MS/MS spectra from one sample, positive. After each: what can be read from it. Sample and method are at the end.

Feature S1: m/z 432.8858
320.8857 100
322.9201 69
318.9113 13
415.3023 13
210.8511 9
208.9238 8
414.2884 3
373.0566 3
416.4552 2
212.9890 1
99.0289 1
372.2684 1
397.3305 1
Likely inorganic or metal-containing ion. (p = 0.80). Elutes at 83.4 min.

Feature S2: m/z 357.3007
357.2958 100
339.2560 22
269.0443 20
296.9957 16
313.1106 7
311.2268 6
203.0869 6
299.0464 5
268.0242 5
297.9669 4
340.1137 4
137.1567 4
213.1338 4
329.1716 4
Unassigned. Elutes at 84.5 min.

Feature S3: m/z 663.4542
495.2658 100 C30H40O4P+
551.3282 72 C34H48O4P+
607.3903 18 C38H56O4P+ loss of C4H8
439.2032 14 C26H32O4P+
663.4586 2 precursor
Likely Tris(2,4-di-tert-butylphenyl)phosphate, CC(C)(C)c1ccc(OP(=O)(Oc2ccc(C(C)(C)C)cc2C(C)(C)C)Oc2ccc(C(C)(C)C)cc2C(C)(C)C)c(C(C)(C)C)c1 (C42H63O4P, [M+H]+). Likely class: Organic phosphoric acids and derivatives. (p = 0.80). Elutes at 84.4 min.
Possible structures for C42H63O4P [M+H]+ (probability): Tris(2,4-di-tert-butylphenyl)phosphate, CC(C)(C)c1ccc(OP(=O)(Oc2ccc(C(C)(C)C)cc2C(C)(C)C)Oc2ccc(C(C)(C)C)cc2C(C)(C)C)c(C(C)(C)C)c1: 0.80; tris(3,5-ditert-butylphenyl) phosphate, CC(C)(C)c1cc(OP(=O)(Oc2cc(C(C)(C)C)cc(C(C)(C)C)c2)Oc2cc(C(C)(C)C)cc(C(C)(C)C)c2)cc(C(C)(C)C)c1: 0.04; something else: 0.16

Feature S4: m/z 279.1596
149.0233 100 C8H5O3+
219.0400 22
222.9757 22
261.2188 17
95.0855 17 C7H11+
109.1010 16 C8H13+
218.9088 14
261.1631 14
205.9754 12
261.1364 12
201.0464 12
123.1174 11 C9H15+
135.0807 11 C9H11O+
121.1017 11 C9H13+
Ion C16H23O4+, likely [M+H]+ of C16H22O4; structure open. Likely class: Benzene and substituted derivatives. (p = 0.84). Elutes at 84.5 min.

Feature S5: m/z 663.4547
495.2662 100 C30H40O4P+
551.3285 69 C34H48O4P+
607.3909 18 C38H56O4P+ loss of C4H8
439.2034 13 C26H32O4P+
663.4528 2 precursor
Likely Tris(2,4-di-tert-butylphenyl)phosphate, CC(C)(C)c1ccc(OP(=O)(Oc2ccc(C(C)(C)C)cc2C(C)(C)C)Oc2ccc(C(C)(C)C)cc2C(C)(C)C)c(C(C)(C)C)c1 (C42H63O4P, [M+H]+). Likely class: Organic phosphoric acids and derivatives. (p = 0.80). Elutes at 83.2 min.
Possible structures for C42H63O4P [M+H]+ (probability): Tris(2,4-di-tert-butylphenyl)phosphate, CC(C)(C)c1ccc(OP(=O)(Oc2ccc(C(C)(C)C)cc2C(C)(C)C)Oc2ccc(C(C)(C)C)cc2C(C)(C)C)c(C(C)(C)C)c1: 0.80; tris(3,5-ditert-butylphenyl) phosphate, CC(C)(C)c1cc(OP(=O)(Oc2cc(C(C)(C)C)cc(C(C)(C)C)c2)Oc2cc(C(C)(C)C)cc(C(C)(C)C)c2)cc(C(C)(C)C)c1: 0.04; something else: 0.16

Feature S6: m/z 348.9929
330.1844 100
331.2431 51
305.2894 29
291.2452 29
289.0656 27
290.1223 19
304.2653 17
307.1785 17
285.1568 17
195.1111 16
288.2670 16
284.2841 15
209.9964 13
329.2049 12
Likely inorganic or metal-containing ion. This scan alone may not settle the call. (p = 0.78). Elutes at 84.1 min.

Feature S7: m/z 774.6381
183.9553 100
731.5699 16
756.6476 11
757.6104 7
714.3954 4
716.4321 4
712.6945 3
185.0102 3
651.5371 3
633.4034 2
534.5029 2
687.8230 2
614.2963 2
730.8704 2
Tentative composition C44H89NO7P+. This scan alone may not settle the call. Elutes at 83.3 min.

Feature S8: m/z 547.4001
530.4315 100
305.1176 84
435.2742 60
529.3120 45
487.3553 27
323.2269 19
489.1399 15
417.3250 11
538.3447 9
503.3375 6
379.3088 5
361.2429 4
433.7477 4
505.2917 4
The ion is C33H55O6+. This scan alone may not settle the call. Much of the strong signal is not assigned to this ion. Elutes at 83.2 min.

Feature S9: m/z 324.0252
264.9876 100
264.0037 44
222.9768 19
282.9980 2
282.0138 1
Losses from the precursor: C2H4O2 to 264.0037. Formula candidates: C8H16KNO8P+ (100% of fragment height). Elutes at 84.3 min.

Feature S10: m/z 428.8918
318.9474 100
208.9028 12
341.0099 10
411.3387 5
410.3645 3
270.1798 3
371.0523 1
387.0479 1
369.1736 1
The ion is C9H16Cl6O4P+. This scan alone may not settle the call. Much of the strong signal is not assigned to this ion. Elutes at 83.2 min.

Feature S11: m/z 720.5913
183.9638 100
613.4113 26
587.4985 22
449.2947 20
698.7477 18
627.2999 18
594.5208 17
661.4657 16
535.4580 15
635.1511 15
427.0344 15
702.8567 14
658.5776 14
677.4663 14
Tentative composition C40H83NO7P+. Elutes at 82.7 min.

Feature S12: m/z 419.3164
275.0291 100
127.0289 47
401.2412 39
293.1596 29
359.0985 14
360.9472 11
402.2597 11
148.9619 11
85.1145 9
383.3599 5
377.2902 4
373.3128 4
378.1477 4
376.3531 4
Tentative composition C26H43O4+. This scan alone may not settle the call. Much of the strong signal is not assigned to this ion. Elutes at 83.7 min.

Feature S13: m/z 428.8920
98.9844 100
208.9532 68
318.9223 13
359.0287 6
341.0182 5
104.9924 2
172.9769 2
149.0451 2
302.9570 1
The ion is C9H16Cl6O4P+. Elutes at 84.3 min.

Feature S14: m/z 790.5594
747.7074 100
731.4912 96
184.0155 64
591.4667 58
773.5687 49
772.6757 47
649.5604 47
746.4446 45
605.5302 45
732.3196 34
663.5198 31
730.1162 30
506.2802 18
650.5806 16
Tentative composition C42H81NO10P+. This scan alone may not settle the call. Elutes at 84.0 min.

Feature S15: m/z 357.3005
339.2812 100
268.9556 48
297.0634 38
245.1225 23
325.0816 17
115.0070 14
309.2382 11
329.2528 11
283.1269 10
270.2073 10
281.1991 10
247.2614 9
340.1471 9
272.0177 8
Tentative composition C21H41O4+. This scan alone may not settle the call. Much of the strong signal is not assigned to this ion. Elutes at 83.4 min.

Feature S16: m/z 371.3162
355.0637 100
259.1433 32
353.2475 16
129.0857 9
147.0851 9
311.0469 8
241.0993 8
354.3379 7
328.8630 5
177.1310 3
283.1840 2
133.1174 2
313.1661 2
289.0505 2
The ion is C22H43O4+. This scan alone may not settle the call. Much of the strong signal is not assigned to this ion. Elutes at 83.8 min.

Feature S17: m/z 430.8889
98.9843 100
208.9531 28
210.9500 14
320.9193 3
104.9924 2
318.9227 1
Likely inorganic or metal-containing ion. (p = 0.80). Elutes at 83.7 min.

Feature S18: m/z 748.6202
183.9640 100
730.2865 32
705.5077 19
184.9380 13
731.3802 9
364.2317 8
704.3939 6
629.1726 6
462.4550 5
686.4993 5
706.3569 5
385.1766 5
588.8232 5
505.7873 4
Tentative composition C42H87NO7P+. This scan alone may not settle the call. Elutes at 82.9 min.

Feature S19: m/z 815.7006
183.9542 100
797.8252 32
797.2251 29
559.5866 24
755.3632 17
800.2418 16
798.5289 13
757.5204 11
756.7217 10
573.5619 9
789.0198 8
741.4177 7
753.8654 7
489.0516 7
Tentative composition C47H96N2O6P+. Elutes at 83.8 min.

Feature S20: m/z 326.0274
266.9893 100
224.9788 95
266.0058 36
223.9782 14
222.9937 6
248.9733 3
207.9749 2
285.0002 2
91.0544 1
Likely inorganic or metal-containing ion. This scan alone may not settle the call. (p = 0.78). Elutes at 83.6 min.

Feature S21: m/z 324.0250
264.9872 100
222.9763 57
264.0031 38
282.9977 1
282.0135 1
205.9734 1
Losses from the precursor: C2H4O2 to 264.0031. Formula candidates: C11H12NNaO7P+ (100% of fragment height); C6H16NO10P2+ (100% of fragment height). Elutes at 83.2 min.

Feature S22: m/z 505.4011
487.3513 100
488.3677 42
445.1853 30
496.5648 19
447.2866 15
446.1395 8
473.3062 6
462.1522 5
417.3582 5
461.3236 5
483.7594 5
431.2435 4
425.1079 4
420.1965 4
Tentative composition C30H53N2O4+. This scan alone may not settle the call. Elutes at 82.7 min.

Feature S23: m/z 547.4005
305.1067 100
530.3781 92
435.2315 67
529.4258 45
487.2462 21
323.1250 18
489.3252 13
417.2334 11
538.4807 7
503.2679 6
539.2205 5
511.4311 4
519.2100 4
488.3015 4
The ion is C33H55O6+. This scan alone may not settle the call. Much of the strong signal is not assigned to this ion. Elutes at 84.3 min.

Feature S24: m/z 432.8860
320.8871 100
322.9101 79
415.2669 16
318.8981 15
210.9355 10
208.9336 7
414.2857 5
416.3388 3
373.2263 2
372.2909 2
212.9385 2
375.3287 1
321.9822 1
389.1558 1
Likely inorganic or metal-containing ion. This scan alone may not settle the call. (p = 0.78). Elutes at 84.5 min.

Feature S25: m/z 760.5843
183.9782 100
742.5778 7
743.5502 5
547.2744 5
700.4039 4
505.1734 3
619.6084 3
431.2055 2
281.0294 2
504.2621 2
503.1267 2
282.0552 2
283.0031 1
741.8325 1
Tentative composition C42H83NO8P+. This scan alone may not settle the call. Elutes at 84.4 min.

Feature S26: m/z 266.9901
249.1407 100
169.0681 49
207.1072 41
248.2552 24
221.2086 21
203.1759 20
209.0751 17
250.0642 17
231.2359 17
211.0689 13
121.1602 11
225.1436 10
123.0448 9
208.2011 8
Likely inorganic or metal-containing ion. This scan alone may not settle the call. (p = 0.78). Elutes at 82.6 min.

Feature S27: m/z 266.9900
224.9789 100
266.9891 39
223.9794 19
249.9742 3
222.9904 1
Likely inorganic or metal-containing ion. (p = 0.80). Elutes at 83.6 min.

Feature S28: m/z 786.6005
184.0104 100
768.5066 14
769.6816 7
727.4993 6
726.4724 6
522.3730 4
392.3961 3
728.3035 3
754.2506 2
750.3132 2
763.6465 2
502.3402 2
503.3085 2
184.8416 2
Tentative composition C44H85NO8P+. This scan alone may not settle the call. Elutes at 82.6 min.

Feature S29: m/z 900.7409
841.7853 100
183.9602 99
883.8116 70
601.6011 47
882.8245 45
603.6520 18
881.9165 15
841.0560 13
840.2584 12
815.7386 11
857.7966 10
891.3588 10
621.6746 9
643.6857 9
Tentative composition C52H103NO8P+. This scan alone may not settle the call. Much of the strong signal is not assigned to this ion. Elutes at 83.9 min.

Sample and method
Organism: Homo sapiens
Mass spectrometer: LTQ Orbitrap Velos
Extract: MPLEx chloroform/methanol, organic phase (lipids)
Method: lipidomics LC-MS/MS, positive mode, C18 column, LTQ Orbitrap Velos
Material: cultured lung cells, lipid extract
Treatment: mock infection
Time: 24 h
Strain: Calu-3
Study: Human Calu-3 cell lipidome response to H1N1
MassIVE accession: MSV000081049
